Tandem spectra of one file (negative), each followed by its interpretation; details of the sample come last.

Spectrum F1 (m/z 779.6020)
strong (>30%): 779.600 [precursor]
medium (5-30%): 141.091 [C8H13O2-] 185.081 [C9H13O4-] 185.117 [C10H17O3-] 255.231 [C16H31O2-] 281.247 [C18H33O2-] 515.356 [C28H51O8-] 541.372 [C30H53O8-] 733.559 [C44H77O8- (C2H6O lost)]
weak (<5%): 95.050 97.065 [C6H9O-] 123.081 [C8H11O-] 125.096 [C8H13O-] 139.112 [C9H15O-] 143.070 [C7H11O3-] 159.065 [C7H11O4-] 167.107 [C10H15O2-] 168.037 172.961 203.091 [C9H15O5-] 224.181 229.107 [C11H17O5-] 253.215 [C16H29O2-] 259.117 [C12H19O6-] 277.128 [C12H21O7-] 283.263 [C18H35O2-] 285.133 [C14H21O6-] 303.143 [C14H23O7-] 469.313 [C26H45O7-] 473.200 492.587 497.349 [C28H49O7-]
Assignment: Ion formula probably C46H83O9-. Elutes at 7.1 min. Collision energy 35.

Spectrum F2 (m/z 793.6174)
strong (>30%): 793.616 [precursor]
medium (5-30%): 155.107 [C9H15O2-] 171.102 [C9H15O3-] 199.097 [C10H15O4-] 217.107 [C10H17O5-] 255.232 [C16H31O2-] 273.133 [C13H21O6-] 281.247 [C18H33O2-] 291.143 [C13H23O7-] 529.372 [C29H53O8-] 555.388 [C31H55O8-]
weak (<5%): 137.096 [C9H13O-] 153.091 181.122 253.216 [C16H29O2-] 283.263 537.377 [C31H53O7-] 733.581
Assignment: Ion formula probably C47H85O9-. Elutes at 7.0 min. Collision energy 35.

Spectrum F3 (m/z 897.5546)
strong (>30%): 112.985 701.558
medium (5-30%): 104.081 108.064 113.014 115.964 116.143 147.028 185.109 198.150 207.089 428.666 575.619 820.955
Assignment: No formula scored well. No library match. Elutes at 7.0 min. Collision energy 35.

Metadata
Organism: Homo sapiens
Acquired on: Obitrap ID-X Tribrid
Method: HILIC, negative ESI, metabolomics
Material: tibial bone
Time: 872 days post-mortem
Clinical group: deceased body donor
Decomposition stage: Skeletonised
Dataset: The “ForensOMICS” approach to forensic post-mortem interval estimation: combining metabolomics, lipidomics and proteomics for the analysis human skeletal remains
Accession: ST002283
